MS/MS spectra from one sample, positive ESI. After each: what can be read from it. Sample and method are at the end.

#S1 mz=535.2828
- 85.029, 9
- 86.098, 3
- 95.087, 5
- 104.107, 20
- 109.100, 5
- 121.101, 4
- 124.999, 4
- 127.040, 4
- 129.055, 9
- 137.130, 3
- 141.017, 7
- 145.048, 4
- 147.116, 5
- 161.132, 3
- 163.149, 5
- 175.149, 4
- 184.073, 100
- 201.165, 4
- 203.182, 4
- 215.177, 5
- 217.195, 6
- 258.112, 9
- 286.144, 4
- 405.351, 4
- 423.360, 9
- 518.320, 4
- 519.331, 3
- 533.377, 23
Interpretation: By mass alone: 163.149 C12H19+, 104.107 C5H14NO+, 85.029 C4H5O2+. Possible markers: 104.107 (choline). Retention time: 6.1 min.

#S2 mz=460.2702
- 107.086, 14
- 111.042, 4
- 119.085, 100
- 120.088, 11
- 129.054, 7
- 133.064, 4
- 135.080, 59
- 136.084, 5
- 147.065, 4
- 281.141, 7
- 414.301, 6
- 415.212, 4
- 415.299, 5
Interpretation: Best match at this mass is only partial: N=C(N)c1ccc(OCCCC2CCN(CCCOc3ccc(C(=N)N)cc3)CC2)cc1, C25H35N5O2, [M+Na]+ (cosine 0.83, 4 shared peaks). Retention time: 6.3 min.

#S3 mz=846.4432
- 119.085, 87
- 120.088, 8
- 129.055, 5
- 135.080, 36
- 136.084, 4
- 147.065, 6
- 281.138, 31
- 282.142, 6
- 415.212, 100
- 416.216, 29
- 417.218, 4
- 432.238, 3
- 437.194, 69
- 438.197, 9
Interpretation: Tentative composition C48H64NO12+. Another ion of the same compound would help confirm this. Confidence 0.60. Retention time: 6.3 min.
Annotated peaks: 119.085 C9H11+; 129.055 C6H9O3+; 135.080 C9H11O+; 147.065 C6H11O4+; 281.138 C15H21O5+

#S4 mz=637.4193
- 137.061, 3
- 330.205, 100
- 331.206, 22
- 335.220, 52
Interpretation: Tentative composition C36H58N2NaO6+. This scan alone may not settle the call. Confidence 0.69. Retention time: 6.5 min.

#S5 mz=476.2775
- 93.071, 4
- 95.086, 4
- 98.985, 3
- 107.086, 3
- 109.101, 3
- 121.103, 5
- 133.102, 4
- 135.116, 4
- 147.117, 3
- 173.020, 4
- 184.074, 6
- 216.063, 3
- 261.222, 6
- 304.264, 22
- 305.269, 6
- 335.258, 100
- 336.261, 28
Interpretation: The ion is C23H43NO7P+. Class: Glycerophospholipids. This scan alone may not settle the call. Confidence 0.94. Retention time: 6.5 min.
Annotated peaks: 93.071 C7H9+; 121.103 C9H13+; 135.116 C10H15+; 173.020 C3H10O6P+; 261.222 C18H29O+; 304.264 C20H34NO+; 335.258 C21H35O3+

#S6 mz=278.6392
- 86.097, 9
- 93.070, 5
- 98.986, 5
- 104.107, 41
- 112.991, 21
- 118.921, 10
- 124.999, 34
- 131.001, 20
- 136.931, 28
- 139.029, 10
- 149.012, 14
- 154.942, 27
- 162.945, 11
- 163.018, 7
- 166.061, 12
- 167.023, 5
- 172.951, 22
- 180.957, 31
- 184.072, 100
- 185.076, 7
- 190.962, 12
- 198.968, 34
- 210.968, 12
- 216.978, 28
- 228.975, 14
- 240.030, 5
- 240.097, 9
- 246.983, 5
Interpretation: Unknown. Retention time: 6.5 min.

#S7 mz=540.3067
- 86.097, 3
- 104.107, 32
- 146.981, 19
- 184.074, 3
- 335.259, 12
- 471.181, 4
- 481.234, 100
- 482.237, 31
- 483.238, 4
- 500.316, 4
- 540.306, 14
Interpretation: Likely formula C26H48NO7P ([M+Na]+, ion C26H48NNaO7P+). Class: Glycerophospholipids. Confidence 0.96. Retention time: 6.5 min.
Annotated peaks: 104.107 C5H14NO+; 146.981 C2H5NaO4P+; 335.259 C21H35O3+; 481.234 C23H39NaO7P+ (loss of C3H9N); 540.306 C26H48NNaO7P+ precursor

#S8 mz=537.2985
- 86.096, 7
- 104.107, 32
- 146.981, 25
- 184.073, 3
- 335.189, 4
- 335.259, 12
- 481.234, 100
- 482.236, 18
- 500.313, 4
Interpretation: Mass differences fit C4H8 to 481.234. By mass alone: 104.107 C5H14NO+, 86.096 C5H12N+. Possible markers: 104.107 (choline). Retention time: 6.5 min.

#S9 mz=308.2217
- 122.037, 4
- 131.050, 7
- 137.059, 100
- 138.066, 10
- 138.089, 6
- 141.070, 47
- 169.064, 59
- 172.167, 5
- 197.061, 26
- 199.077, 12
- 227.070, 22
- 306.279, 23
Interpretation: Tentative composition C18H30NO3+. Another ion of the same compound would help confirm this. Confidence 0.53. Retention time: 6.5 min.
Annotated peaks: 131.050 C9H7O+; 137.059 C8H9O2+; 141.070 C11H9+; 169.064 C12H9O+

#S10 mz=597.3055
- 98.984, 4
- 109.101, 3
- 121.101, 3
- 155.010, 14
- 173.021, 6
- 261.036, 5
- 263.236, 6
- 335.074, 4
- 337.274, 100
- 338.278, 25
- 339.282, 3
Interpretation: A weak lead: LPI 18:2, C27H49O12P, [M+H]+. This scan alone may not settle the call. Confidence 0.62. Retention time: 6.6 min.
Annotated peaks: 155.010 C3H8O5P+; 263.236 C18H31O+; 337.274 C21H37O3+

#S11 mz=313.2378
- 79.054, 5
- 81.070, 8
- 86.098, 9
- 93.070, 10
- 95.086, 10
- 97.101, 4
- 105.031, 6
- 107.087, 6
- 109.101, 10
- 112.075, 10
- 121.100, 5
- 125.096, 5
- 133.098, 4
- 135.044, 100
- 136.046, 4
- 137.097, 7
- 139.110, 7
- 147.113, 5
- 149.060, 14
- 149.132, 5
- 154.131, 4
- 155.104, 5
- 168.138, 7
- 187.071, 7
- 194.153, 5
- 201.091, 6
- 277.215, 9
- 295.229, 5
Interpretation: Tentative composition C18H33O4+. Confidence 0.87. Retention time: 6.7 min.
Annotated peaks: 79.054 C6H7+; 81.070 C6H9+; 93.070 C7H9+; 95.086 C7H11+; 107.087 C8H11+; 109.101 C8H13+; 121.100 C9H13+; 125.096 C8H13O+; 135.044 C8H7O2+; 137.097 C9H13O+; 139.110 C9H15O+; 149.060 C9H9O2+; 149.132 C11H17+; 277.215 C18H29O2+ (loss of 2 H2O); 295.229 C18H31O3+ (loss of H2O)

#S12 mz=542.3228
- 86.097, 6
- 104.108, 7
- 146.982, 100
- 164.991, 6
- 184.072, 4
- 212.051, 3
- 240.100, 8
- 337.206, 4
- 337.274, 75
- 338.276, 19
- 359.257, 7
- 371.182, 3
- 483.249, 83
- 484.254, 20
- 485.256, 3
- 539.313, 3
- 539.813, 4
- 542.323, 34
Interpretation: Likely formula C26H50NO7P ([M+Na]+, ion C26H50NNaO7P+). Class: Glycerophospholipids. Confidence 1.00. Retention time: 6.7 min.
Annotated peaks: 86.097 C5H12N+; 104.108 C5H14NO+; 146.982 C2H5NaO4P+; 164.991 C2H7NaO5P+; 483.249 C23H41NaO7P+ (loss of C3H9N)

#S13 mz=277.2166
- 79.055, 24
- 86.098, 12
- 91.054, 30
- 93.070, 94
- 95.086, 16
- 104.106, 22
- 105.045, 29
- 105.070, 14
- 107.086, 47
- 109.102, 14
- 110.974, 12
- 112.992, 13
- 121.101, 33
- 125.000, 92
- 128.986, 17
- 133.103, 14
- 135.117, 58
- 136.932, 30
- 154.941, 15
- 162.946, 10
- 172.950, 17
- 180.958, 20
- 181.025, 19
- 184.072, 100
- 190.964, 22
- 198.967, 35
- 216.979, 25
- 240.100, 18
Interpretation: By mass alone: 109.102 C8H13+, 107.086 C8H11+, 95.086 C7H11+, 79.055 C6H7+. Retention time: 6.7 min.

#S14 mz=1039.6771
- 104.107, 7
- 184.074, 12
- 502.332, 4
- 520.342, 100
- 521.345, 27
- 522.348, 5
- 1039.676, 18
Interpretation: Tentative composition C52H101N2O14P2+. Some main peaks are unassigned, so the spectrum may be mixed. Retention time: 6.8 min.

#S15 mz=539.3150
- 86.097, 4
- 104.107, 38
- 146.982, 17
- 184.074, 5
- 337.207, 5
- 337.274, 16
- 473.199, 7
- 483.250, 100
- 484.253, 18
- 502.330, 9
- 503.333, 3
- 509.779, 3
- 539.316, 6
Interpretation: Mass differences fit C4H8 to 483.250. By mass alone: 104.107 C5H14NO+. Possible markers: 104.107 (choline). Retention time: 6.8 min.

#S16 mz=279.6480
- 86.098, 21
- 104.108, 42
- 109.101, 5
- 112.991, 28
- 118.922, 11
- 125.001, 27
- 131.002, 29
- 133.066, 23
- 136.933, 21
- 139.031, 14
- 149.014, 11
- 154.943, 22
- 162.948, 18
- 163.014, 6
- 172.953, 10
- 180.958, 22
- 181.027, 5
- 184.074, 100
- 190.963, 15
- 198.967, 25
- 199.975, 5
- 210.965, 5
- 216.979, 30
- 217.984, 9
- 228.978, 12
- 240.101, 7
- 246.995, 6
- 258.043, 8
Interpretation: Unassigned. Retention time: 6.8 min.

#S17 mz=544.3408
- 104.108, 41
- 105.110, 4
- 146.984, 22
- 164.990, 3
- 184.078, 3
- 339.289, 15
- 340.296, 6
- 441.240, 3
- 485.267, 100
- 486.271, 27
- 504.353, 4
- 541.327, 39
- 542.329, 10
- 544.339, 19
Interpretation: A weak lead: LPC 18:1, C26H52NO7P, [M+Na]+. Confidence 0.57. Retention time: 7.2 min.
Annotated peaks: 104.108 C5H14NO+; 146.984 C4H4O4P+; 485.267 C23H43NaO7P+ (loss of C3H9N); 544.339 C26H52NNaO7P+ precursor

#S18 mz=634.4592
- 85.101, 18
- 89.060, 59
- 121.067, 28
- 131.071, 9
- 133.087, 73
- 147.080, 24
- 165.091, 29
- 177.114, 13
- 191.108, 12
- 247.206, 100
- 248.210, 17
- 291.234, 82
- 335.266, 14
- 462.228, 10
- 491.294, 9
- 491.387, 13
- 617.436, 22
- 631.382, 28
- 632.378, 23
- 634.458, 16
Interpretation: [M+NH4]+ of C33H60O10; probably Nonoxynol-9, CCCCCCCCCc1ccc(OCCOCCOCCOCCOCCOCCOCCOCCOCCO)cc1 or a near isomer. This scan alone may not settle the call. Confidence 0.84. Retention time: 7.6 min.
Chance of each structure for C33H60O10 [M+NH4]+: Nonoxynol-9, CCCCCCCCCc1ccc(OCCOCCOCCOCCOCCOCCOCCOCCOCCO)cc1 0.44; CCC(C)CCC(CC)c1ccc(OCCOCCOCCOCCOCCOCCOCCOCCOCCO)cc1 0.06; CCC(C)CC(C)(CC)c1ccc(OCCOCCOCCOCCOCCOCCOCCOCCOCCO)cc1 0.05; CCCCCCC(C)(C)c1ccc(OCCOCCOCCOCCOCCOCCOCCOCCOCCO)cc1 0.04; not listed 0.41
Annotated peaks: 85.101 C6H13+; 89.060 C4H9O2+; 131.071 C6H11O3+; 133.087 C6H13O3+; 147.080 C10H11O+; 165.091 C10H13O2+; 191.108 C12H15O2+; 247.206 C17H27O+; 291.234 C19H31O2+; 634.458 C33H64NO10+ precursor

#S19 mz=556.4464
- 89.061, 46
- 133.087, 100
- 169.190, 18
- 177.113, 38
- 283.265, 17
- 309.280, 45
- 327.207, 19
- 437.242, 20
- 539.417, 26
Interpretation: Tentatively Octaethylene glycol monododecyl ether, CCCCCCCCCCCCOCCOCCOCCOCCOCCOCCOCCOCCO or a related isomer (C28H58O9, [M+NH4]+). Class: Organooxygen compounds. Confidence 0.68. Retention time: 7.8 min.
Chance of each structure for C28H58O9 [M+NH4]+: Octaethylene glycol monododecyl ether, CCCCCCCCCCCCOCCOCCOCCOCCOCCOCCOCCOCCO 0.68; not listed 0.32
Annotated peaks: 89.061 C4H9O2+; 133.087 C6H13O3+; 177.113 C8H17O4+; 283.265 C18H35O2+; 539.417 C28H59O9+ (loss of NH3)

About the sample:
Source given for the study: food metagenome
Mass spectrometer: maXis
Study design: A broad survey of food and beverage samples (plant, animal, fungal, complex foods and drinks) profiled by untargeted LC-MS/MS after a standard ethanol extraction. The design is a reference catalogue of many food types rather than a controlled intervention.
Sample: food category: food_source_complex; setting: solid material, frozen; extract: ethanol-water (19:1); method: C18 reverse phase UHPLC, ESI positive, Bruker maXis impact HD; material: Burrito_with_beans_meatless
Title: GFOP - Food - Beverage - Data set 1
